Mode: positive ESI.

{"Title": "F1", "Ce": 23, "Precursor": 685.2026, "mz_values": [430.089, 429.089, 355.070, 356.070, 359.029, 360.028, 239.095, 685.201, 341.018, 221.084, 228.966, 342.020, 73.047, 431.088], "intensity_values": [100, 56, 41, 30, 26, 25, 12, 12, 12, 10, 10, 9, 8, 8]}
Reads as siloxane background ion. Estimated probability 0.95. The spectrum may be mixed. Retention time: 21.5 min.

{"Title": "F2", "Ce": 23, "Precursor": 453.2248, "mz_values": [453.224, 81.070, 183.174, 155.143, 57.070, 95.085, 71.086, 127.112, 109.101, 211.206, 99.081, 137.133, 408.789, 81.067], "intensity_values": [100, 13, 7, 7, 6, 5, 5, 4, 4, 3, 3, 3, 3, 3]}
Formula candidates: C25H34NaO6+, score 0.11. The spectrum may be mixed. Retention time: 21.6 min.

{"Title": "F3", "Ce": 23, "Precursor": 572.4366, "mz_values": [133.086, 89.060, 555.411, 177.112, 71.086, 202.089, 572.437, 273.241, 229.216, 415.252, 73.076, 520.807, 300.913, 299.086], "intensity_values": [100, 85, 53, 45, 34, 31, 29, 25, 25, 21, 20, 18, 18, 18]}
Likely formula C28H58O10 ([M+NH4]+, ion C28H62NO10+). Estimated probability 0.89. Retention time: 21.6 min.
Assigned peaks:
m/z 572.437 C28H62NO10+ (precursor)
m/z 555.411 C28H59O10+
m/z 229.216 C14H29O2+
m/z 177.112 C8H17O4+
m/z 133.086 C6H13O3+
m/z 89.060 C4H9O2+
m/z 71.086 C5H11+
Possible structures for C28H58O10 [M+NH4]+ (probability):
CCCCCCCCCCOCCOCCOCCOCCOCCOCCOCCOCCOCCO: 0.55
CC(C)CCCCCCCOCCOCCOCCOCCOCCOCCOCCOCCOCCO: 0.04
other: 0.41

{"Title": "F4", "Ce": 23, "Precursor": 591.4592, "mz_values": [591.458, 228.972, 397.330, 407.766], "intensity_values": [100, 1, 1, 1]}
Best ion formula, uncertain: C34H64NaO6+. Retention time: 21.6 min.

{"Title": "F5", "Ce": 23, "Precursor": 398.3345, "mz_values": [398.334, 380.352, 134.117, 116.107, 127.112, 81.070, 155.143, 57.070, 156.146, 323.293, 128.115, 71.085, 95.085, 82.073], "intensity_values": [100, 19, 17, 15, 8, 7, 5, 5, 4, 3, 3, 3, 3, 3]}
Ion formula C24H45O4+; adduct and structure open. The selected precursor is its M+1 isotope peak. Retention time: 21.6 min.

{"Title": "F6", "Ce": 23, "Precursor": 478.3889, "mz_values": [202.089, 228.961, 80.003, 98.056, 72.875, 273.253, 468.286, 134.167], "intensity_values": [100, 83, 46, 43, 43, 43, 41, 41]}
Best ion formula, uncertain: C29H52NO4+. This scan alone may not settle the call. Some main peaks are unassigned, so the spectrum may be mixed. The spectrum may be mixed. Retention time: 21.6 min.

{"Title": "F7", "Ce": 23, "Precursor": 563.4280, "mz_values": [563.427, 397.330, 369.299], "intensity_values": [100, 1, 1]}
Best ion formula, uncertain: C32H60NaO6+. Class: Glycerolipids. Estimated probability 0.84. Retention time: 21.6 min.
Assigned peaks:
m/z 563.427 C32H60NaO6+ (precursor)
m/z 397.330 C22H46NaO4+
m/z 369.299 C22H41O4+

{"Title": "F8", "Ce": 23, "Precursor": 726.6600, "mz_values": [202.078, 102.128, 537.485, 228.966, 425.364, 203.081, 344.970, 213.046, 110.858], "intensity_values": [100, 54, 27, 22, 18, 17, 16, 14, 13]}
Ion formula C44H88NO6+; adduct and structure open. This scan alone may not settle the call. Retention time: 21.6 min.

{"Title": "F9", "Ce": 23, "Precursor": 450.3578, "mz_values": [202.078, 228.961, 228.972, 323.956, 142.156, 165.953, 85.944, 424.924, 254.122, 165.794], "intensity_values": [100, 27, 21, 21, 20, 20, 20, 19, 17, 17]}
Best ion formula, uncertain: C27H48NO4+. Some main peaks are unassigned, so the spectrum may be mixed. Retention time: 21.6 min.

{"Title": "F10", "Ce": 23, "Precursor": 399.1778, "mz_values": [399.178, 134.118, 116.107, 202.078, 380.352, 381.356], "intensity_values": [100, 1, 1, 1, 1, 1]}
Best ion formula, uncertain: C21H28NaO6+. This ion alone may not settle the call. Retention time: 21.7 min.

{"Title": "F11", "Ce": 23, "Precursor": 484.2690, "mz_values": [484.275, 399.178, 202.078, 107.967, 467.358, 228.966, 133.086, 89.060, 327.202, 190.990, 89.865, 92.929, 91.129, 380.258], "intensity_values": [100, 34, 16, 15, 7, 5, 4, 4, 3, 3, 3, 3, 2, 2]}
No annotation. Retention time: 21.7 min.

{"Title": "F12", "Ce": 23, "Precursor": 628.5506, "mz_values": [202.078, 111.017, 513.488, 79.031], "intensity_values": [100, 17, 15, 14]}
Ion formula C37H74NO6+; adduct and structure open. Retention time: 21.7 min.

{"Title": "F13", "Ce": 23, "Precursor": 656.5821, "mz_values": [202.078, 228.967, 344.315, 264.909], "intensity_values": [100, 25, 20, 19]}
Best ion formula, uncertain: C39H78NO6+. Retention time: 21.7 min.

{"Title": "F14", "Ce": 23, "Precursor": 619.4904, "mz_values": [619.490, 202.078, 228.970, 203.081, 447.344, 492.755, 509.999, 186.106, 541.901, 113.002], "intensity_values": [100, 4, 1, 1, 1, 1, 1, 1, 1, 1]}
Ion formula C36H68NaO6+; adduct and structure open. This ion alone may not settle the call. Retention time: 21.7 min.

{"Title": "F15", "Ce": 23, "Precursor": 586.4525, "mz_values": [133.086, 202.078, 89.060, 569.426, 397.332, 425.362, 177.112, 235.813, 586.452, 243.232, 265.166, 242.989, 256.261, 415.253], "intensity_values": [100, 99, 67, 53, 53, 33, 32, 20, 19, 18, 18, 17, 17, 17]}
Likely formula C29H60O10 ([M+NH4]+, ion C29H64NO10+). Class: Organooxygen compounds. This scan alone may not settle the call. Estimated probability 0.93. The spectrum may be mixed. Retention time: 21.7 min.
Assigned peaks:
m/z 586.452 C29H64NO10+ (precursor)
m/z 569.426 C29H61O10+
m/z 425.362 C26H49O4+
m/z 415.253 C18H39O10+
m/z 243.232 C15H31O2+
m/z 177.112 C8H17O4+
m/z 133.086 C6H13O3+
m/z 89.060 C4H9O2+
Possible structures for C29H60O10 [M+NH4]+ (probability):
CCCCCCCCCCCOCCOCCOCCOCCOCCOCCOCCOCCOCCO: 0.47
other: 0.53

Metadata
Species: Homo sapiens
Acquired on: Thermo Orbitrap Exploris 240
Run details: time: 72 hours post infection; treatment: HCMV infection (TB40/E-GFP); strain: HFF-hTERT fibroblasts; material: cultured fibroblast cells; sample source: Primary human fibroblast cells (HFF)
Dataset: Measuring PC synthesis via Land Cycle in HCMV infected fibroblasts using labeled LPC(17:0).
